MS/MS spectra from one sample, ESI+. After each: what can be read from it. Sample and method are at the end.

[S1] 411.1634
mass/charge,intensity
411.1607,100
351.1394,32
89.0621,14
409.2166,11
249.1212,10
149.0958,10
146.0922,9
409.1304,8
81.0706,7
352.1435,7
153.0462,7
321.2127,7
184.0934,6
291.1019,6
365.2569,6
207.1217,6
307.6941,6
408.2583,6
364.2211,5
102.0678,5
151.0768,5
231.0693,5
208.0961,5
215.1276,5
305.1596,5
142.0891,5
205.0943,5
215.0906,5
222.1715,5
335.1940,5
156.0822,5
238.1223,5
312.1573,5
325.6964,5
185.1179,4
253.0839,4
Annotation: Fragments with one fitting formula: 156.0822 C11H10N+, 151.0768 C9H11O2+, 146.0922 C5H12N3O2+, 81.0706 C6H9+. No formula scored well. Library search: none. Observed at 2.7 min.

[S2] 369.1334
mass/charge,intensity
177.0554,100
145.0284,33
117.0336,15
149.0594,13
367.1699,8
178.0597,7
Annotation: Likely curcumin, COc1cc(C=CC(=O)CC(=O)C=Cc2ccc(O)c(OC)c2)ccc1O (C21H20O6, [M+H]+). Likely class: Diarylheptanoids. This scan alone may not settle the call. (p = 0.81). Observed at 3.1 min.
Ranked candidates for C21H20O6 [M+H]+: curcumin, COc1cc(C=CC(=O)CC(=O)C=Cc2ccc(O)c(OC)c2)ccc1O (0.81); something else (0.19)
Assigned peaks: 177.0554 C10H9O3+ feruloyl acylium; 149.0594 C9H9O2+ from *C=Cc1ccc(O)c(OC)c1; 145.0284 C9H5O2+; 117.0336 C8H5O+

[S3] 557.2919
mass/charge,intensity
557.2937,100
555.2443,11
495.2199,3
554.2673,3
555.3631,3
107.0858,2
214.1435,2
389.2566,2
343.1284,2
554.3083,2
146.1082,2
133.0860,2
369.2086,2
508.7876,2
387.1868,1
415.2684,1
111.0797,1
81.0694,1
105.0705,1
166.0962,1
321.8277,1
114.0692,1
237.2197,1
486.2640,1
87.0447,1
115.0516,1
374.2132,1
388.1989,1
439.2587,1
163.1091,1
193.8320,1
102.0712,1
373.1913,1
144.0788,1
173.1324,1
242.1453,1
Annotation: Fragments with one fitting formula: 107.0858 C8H11+, 105.0705 C8H9+, 87.0447 C4H7O2+, 81.0694 C6H9+. No formula scored well. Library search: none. Observed at 3.2 min.

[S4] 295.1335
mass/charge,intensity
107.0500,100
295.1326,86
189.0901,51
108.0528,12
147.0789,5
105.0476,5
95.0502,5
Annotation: Composition C19H19O3+; not identified further. This scan alone may not settle the call. (p = 0.98). Observed at 3.3 min.
Assigned peaks: 295.1326 precursor; 107.0500 C7H7O+; 95.0502 C6H7O+

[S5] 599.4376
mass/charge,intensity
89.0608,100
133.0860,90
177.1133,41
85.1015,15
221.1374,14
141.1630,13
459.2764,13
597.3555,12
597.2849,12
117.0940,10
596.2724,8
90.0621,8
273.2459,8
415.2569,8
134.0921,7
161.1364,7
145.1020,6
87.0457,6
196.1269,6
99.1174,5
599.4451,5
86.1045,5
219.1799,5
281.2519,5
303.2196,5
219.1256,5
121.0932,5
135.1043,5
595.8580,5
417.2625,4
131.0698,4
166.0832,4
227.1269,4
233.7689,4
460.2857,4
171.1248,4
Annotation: [M+H]+ of C30H62O11: PPG (10), CC(O)COC(C)COC(C)COC(C)COC(C)COC(C)COC(C)COC(C)COC(C)COC(C)CO, or an isomer much like it. Likely class: Organooxygen compounds. This scan alone may not settle the call. (p = 0.91). Observed at 3.9 min.
Ranked candidates for C30H62O11 [M+H]+: PPG (10), CC(O)COC(C)COC(C)COC(C)COC(C)COC(C)COC(C)COC(C)COC(C)COC(C)CO (0.46); CC(O)COC(C)COC(C)COC(C)COC(C)COCC(C)OCC(C)OCC(C)OCC(C)OCC(C)O (0.08); something else (0.46)
Assigned peaks: 599.4451 precursor; 415.2569 C18H39O10+; 303.2196 C16H31O5+; 177.1133 C8H17O4+; 145.1020 C11H13+; 133.0860 C6H13O3+; 131.0698 C6H11O3+; 99.1174 C7H15+; 89.0608 C4H9O2+; 85.1015 C6H13+

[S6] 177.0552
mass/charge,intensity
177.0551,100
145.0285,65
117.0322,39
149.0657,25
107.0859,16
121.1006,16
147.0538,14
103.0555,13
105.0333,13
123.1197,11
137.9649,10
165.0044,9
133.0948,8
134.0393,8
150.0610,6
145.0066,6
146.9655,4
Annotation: Ion C10H9O3+, likely [M+H]+ of C10H8O3; structure open. Observed at 4.1 min.

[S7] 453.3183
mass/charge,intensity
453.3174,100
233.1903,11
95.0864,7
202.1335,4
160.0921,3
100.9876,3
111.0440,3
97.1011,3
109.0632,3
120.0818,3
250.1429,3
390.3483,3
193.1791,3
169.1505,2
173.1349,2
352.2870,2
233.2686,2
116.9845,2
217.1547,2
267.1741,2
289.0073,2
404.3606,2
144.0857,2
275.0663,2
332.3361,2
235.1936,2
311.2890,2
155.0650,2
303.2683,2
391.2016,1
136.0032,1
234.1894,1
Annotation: Fragments with one fitting formula: 120.0818 C8H10N+, 97.1011 C7H13+, 95.0864 C7H11+. Possible markers: 120.0818 (phenylalanine immonium). No formula scored well. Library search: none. Observed at 6.8 min.

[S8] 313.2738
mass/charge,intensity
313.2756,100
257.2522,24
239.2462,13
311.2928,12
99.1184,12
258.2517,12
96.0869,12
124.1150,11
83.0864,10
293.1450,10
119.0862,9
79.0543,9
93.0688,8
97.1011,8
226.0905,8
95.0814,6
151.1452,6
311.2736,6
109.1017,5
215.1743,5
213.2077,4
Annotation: Ion formula probably C19H37O3+. The call may need more than this one scan. Observed at 7.9 min.

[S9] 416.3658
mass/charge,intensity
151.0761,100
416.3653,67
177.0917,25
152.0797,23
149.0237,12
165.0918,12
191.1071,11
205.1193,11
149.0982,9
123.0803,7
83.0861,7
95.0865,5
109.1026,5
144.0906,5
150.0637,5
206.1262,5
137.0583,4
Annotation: Fragments with one fitting formula: 95.0865 C7H11+, 83.0861 C6H11+. No formula scored well. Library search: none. Observed at 7.9 min.

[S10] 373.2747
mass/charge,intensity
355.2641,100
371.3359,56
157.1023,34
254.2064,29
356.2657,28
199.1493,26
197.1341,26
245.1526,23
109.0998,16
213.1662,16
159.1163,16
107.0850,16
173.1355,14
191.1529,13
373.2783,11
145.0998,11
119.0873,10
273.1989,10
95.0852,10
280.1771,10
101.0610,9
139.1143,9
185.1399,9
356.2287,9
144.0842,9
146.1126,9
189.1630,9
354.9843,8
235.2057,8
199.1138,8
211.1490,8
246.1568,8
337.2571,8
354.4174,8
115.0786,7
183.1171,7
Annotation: Ion formula probably C24H37O3+. This scan alone may not settle the call. Observed at 8.2 min.

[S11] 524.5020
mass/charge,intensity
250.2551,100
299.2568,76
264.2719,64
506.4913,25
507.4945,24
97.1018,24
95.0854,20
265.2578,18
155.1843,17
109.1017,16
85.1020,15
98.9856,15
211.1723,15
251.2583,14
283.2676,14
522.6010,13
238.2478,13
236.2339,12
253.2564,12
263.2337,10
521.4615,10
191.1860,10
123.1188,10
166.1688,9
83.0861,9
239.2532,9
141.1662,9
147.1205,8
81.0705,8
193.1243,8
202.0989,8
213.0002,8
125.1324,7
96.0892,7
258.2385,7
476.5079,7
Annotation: A weak lead: Cer 33:1;O2, C33H65NO3, [M+H]+. Observed at 8.5 min.

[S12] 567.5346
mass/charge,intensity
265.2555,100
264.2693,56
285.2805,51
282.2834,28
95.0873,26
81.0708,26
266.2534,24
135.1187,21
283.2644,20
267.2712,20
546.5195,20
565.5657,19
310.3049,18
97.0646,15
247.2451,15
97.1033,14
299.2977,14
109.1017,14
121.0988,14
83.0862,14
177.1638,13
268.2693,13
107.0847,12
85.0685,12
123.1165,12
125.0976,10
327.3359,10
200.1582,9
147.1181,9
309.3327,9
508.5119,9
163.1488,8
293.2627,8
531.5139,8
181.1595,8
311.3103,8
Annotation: Composition C36H71O4+; not identified further. This scan alone may not settle the call. Some main peaks are unassigned, so the spectrum may be mixed. Observed at 9.0 min.

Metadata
Sample origin: Homo sapiens
Acquired on: maXis
Extract: 90% ethanol
Material: feces (swab extract)
Project: AMG 500 09202016
Accession: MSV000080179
